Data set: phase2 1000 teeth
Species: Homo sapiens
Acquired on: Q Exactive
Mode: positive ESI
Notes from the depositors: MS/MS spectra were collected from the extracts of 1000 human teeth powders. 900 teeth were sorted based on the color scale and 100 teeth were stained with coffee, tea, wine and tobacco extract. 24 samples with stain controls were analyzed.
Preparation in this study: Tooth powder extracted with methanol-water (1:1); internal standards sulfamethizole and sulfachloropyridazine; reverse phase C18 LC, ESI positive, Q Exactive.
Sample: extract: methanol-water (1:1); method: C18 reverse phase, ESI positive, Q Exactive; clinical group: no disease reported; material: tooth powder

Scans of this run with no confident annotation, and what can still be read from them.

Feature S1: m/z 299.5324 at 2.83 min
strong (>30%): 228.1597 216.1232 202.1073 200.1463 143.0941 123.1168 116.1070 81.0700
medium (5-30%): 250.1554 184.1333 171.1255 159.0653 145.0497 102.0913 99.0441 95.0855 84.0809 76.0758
By mass alone: 99.0441 C5H7O2+, 95.0855 C7H11+, 84.0809 C5H10N+, 81.0700 C6H9+, 76.0758 C3H10NO+. Possible markers: 84.0809 (lysine or pipecolate immonium).

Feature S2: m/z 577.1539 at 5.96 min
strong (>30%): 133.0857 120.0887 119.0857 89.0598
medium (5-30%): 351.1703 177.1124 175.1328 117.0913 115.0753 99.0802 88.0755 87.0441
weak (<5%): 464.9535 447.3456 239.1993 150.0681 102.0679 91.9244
By mass alone: 133.0857 C6H13O3+, 119.0857 C9H11+, 117.0913 C6H13O2+, 115.0753 C6H11O2+, 99.0802 C6H11O+, 89.0598 C4H9O2+, 88.0755 C4H10NO+, 87.0441 C4H7O2+. Possible markers: 133.0857 (polyethylene glycol unit), 89.0598 (polyethylene glycol unit).

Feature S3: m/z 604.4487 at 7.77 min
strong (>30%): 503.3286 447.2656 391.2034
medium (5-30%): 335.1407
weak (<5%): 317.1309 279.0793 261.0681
Tentative formulas, best first: C36H63NO4P+ (97% of fragment height).
